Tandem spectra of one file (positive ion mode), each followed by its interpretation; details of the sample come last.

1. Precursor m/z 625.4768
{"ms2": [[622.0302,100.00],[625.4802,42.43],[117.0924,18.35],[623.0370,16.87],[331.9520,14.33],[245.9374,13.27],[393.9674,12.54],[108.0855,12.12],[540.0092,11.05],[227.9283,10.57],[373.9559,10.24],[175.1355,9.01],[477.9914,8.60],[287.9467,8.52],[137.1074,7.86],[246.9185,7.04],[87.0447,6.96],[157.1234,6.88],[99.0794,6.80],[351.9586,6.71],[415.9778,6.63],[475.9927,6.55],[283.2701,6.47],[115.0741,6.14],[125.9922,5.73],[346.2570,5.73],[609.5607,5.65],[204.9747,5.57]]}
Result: Low-mass fragments fit 137.1074 C8H13N2+, 87.0447 C4H7O2+. Retention time: 596 s.

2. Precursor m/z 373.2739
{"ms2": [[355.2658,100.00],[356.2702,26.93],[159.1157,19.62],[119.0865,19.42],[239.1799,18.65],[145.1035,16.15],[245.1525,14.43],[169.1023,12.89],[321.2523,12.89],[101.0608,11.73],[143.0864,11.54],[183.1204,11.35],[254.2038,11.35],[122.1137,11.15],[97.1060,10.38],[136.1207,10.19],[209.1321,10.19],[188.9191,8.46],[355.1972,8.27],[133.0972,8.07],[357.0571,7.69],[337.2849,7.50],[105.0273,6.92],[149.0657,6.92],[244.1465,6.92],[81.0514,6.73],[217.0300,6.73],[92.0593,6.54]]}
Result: Ion formula C24H37O3+; adduct and structure open. Retention time: 527 s.

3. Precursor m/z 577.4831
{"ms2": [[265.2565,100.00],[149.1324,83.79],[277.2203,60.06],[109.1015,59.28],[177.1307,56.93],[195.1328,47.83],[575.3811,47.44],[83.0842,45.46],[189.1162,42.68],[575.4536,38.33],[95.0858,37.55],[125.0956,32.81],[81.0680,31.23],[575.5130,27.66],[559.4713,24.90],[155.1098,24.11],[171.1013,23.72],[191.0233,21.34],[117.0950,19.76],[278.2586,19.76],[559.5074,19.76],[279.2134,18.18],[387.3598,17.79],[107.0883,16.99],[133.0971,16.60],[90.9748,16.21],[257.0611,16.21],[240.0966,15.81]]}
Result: Best ion formula, uncertain: C36H65O5+. Some main peaks are unassigned, so the spectrum may be mixed. Retention time: 565 s.

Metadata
Organism or sample type: Homo sapiens
Instrument: maXis
Preparation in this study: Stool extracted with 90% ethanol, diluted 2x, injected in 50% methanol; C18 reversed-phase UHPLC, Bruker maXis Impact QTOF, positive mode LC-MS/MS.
Treatment: antibiotic use: <6 months
Extract: 90% ethanol
Material: stool
Clinical group: rotavirus vaccine responder
Cesarean delivery: No
Study: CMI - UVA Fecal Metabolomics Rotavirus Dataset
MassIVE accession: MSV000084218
